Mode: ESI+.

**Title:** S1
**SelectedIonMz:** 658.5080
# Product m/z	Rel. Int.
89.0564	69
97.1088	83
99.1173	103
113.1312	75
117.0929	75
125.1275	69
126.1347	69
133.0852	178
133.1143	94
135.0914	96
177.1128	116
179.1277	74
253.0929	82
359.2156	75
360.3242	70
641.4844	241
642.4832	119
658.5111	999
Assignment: Losses from the precursor: NH3 to 641.4844. Retention time: 406 s.

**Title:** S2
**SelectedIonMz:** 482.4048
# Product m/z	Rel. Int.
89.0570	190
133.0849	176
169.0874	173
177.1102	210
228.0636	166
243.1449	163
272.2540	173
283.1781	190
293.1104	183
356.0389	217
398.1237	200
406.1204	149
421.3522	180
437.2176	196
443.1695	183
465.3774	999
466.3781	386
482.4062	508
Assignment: Losses from the precursor: NH3 to 465.3774. Ion formula C25H56NO7+; adduct and structure open. This scan alone may not settle the call. Retention time: 407 s.

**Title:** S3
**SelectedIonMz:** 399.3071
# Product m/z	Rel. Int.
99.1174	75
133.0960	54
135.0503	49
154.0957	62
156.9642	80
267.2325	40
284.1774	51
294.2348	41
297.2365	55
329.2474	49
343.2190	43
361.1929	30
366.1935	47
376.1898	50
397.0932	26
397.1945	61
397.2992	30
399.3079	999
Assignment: Tentative composition C21H44NaO5+. This ion alone may not settle the call. Retention time: 408 s.

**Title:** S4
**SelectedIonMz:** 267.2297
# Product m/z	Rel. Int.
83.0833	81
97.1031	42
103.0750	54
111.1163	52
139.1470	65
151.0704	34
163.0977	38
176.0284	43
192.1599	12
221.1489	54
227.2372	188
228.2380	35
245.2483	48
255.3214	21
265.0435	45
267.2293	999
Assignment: Unassigned. Retention time: 409 s.

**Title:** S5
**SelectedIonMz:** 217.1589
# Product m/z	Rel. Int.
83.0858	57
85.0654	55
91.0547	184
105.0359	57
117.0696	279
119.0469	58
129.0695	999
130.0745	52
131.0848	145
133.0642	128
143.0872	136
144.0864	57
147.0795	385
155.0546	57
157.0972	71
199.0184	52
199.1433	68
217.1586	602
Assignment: Likely alpha-hexylcinnamaldehyde, CCCCCCC(C=O)=Cc1ccccc1 (C15H20O, [M+H]+). Likely class: Cinnamaldehydes. (p = 0.74). Retention time: 411 s.
Possible structures for C15H20O [M+H]+ (probability): alpha-hexylcinnamaldehyde, CCCCCCC(C=O)=Cc1ccccc1, p=0.74 | something else, p=0.26

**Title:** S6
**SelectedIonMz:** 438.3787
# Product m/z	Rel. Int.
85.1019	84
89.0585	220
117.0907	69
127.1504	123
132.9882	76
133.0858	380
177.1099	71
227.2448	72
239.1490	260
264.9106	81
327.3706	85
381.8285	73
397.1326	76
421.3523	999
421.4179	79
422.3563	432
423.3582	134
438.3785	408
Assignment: Losses from the precursor: NH3 to 421.3523. Tentative composition C23H52NO6+. This ion alone may not settle the call. (p = 0.77). Retention time: 412 s.

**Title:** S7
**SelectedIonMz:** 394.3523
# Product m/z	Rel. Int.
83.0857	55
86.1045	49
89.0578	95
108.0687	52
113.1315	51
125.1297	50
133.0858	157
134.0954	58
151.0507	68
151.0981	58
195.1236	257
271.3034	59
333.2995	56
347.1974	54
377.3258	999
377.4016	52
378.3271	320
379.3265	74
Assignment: Losses from the precursor: NH3 to 377.3258. Tentative composition C21H48NO5+. This ion alone may not settle the call. (p = 0.75). Retention time: 413 s.

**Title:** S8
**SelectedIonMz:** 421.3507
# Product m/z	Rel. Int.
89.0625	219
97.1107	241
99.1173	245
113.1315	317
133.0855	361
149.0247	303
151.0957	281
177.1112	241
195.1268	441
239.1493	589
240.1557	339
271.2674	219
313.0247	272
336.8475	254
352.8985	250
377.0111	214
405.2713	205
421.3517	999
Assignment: Peaks explained: 239.1493 C10H23O6+, 113.1315 C8H17+. Tentative composition C23H49O6+. Retention time: 413 s.

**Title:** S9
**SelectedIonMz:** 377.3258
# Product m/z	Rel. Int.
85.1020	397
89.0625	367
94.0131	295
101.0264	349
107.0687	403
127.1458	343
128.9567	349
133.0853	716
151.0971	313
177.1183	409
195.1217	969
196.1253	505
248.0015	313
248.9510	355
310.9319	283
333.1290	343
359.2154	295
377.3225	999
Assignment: Tentative composition C21H45O5+. This scan alone may not settle the call. Some main peaks are unassigned, so the spectrum may be mixed. Retention time: 413 s.

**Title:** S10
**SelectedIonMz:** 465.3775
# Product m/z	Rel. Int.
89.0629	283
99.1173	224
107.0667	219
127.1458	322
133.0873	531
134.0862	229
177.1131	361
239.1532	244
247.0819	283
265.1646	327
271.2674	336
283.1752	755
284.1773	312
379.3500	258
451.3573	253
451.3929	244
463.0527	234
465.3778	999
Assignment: Unassigned. Retention time: 414 s.

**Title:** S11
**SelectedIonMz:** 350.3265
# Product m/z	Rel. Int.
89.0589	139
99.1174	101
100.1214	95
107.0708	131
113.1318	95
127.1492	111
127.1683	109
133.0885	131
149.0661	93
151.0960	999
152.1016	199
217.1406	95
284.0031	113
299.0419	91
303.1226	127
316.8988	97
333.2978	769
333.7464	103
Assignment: Losses from the precursor: NH3 to 333.2978. Tentatively 2-[2-(2-tridecoxyethoxy)ethoxy]ethanol, CCCCCCCCCCCCCOCCOCCOCCO or a related isomer (C19H40O4, [M+NH4]+). Likely class: Organooxygen compounds. (p = 0.51). Retention time: 416 s.
Possible structures for C19H40O4 [M+NH4]+ (probability): 2-[2-(2-tridecoxyethoxy)ethoxy]ethanol, CCCCCCCCCCCCCOCCOCCOCCO, p=0.51 | something else, p=0.49

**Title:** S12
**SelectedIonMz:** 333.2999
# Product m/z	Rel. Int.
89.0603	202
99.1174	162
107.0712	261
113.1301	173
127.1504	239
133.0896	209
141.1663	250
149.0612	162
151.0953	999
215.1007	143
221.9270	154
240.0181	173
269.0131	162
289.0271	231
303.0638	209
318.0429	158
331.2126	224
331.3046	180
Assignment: Main product ions: 151.0953 C6H15O4+, 107.0712 C4H11O3+, 99.1174 C7H15+. Likely formula C19H40O4 ([M+H]+, ion C19H41O4+). Some main peaks are unassigned, so the spectrum may be mixed. Retention time: 417 s.

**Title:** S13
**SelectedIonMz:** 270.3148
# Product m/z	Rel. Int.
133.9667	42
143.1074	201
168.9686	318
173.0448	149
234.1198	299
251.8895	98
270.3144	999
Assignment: Ion formula C18H40N+; adduct and structure open. This scan alone may not settle the call. Retention time: 418 s.

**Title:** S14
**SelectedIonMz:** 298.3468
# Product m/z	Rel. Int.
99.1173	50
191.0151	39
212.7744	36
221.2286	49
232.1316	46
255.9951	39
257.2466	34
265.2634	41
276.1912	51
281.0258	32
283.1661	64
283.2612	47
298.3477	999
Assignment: Tentative composition C20H44N+. Retention time: 421 s.

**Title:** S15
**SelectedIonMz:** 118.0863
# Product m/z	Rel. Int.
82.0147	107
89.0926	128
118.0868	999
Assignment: Ion formula C5H12NO2+; adduct and structure open. Retention time: 422 s.

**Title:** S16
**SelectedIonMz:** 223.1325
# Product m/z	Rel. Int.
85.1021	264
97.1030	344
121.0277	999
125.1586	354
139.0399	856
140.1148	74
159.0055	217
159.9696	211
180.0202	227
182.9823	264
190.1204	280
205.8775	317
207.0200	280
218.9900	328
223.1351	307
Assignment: Tentative composition C13H19O3+. Some main peaks are unassigned, so the spectrum may be mixed. Retention time: 422 s.

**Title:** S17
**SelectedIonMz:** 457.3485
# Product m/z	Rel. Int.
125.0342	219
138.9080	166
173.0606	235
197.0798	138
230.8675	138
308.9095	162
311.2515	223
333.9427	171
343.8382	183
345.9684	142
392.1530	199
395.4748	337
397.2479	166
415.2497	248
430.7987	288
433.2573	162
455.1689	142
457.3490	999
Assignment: Tentative composition C24H50NaO6+. This ion alone may not settle the call. Some main peaks are unassigned, so the spectrum may be mixed. Retention time: 425 s.

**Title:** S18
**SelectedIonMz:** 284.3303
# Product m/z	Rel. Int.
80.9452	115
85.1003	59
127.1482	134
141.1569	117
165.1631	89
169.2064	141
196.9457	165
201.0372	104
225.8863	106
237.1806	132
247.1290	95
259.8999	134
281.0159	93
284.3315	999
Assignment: Tentative composition C19H42N+. This scan alone may not settle the call. Retention time: 427 s.

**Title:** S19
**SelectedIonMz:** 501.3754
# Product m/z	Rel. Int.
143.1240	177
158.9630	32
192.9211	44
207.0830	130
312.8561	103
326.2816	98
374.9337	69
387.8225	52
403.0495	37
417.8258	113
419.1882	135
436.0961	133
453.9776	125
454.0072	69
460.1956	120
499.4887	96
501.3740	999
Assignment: Tentative composition C26H54NaO7+. This ion alone may not settle the call. Retention time: 429 s.

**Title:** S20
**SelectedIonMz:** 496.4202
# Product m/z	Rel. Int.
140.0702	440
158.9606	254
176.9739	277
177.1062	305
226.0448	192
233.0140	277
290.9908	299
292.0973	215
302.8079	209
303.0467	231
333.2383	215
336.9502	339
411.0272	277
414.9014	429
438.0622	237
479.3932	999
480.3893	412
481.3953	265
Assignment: Losses from the precursor: NH3 to 479.3932. Tentative composition C26H58NO7+. This scan alone may not settle the call. Some main peaks are unassigned, so the spectrum may be mixed. Retention time: 432 s.

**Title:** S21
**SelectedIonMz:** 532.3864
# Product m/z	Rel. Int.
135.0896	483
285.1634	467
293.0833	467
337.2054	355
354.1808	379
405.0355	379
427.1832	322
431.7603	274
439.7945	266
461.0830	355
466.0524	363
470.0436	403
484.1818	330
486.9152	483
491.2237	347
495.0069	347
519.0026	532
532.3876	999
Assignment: Tentative composition C26H55NNaO8+. This ion alone may not settle the call. Retention time: 436 s.

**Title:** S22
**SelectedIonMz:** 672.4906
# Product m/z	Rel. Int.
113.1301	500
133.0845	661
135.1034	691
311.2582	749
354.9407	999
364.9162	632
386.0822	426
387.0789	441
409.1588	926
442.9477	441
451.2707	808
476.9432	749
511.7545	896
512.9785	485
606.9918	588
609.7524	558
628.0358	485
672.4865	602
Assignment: No confident match or formula. Retention time: 438 s.

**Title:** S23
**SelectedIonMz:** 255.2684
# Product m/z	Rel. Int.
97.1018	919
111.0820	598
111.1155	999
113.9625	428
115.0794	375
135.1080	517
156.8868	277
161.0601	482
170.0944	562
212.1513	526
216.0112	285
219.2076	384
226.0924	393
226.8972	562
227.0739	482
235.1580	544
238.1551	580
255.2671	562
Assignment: Assigned ions: 111.1155 C8H15+, 97.1018 C7H13+. Tentative composition C17H35O+. Some main peaks are unassigned, so the spectrum may be mixed. Retention time: 445 s.

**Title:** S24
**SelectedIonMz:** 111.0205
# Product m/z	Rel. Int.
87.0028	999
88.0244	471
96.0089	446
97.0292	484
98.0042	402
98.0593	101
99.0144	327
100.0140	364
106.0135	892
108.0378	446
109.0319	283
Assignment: Unknown. Retention time: 449 s.

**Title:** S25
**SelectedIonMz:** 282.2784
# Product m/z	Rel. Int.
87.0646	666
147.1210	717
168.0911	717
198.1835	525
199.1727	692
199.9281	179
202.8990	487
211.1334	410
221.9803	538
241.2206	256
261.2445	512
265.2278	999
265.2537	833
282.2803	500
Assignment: Ion formula C18H36NO+; adduct and structure open. This scan alone may not settle the call. Some main peaks are unassigned, so the spectrum may be mixed. Retention time: 451 s.

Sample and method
Source given for the study: Homo sapiens
Instrument: maXis
Run details: method: UPLC-Q-TOF maXis positive mode; material: personal beauty product
Project: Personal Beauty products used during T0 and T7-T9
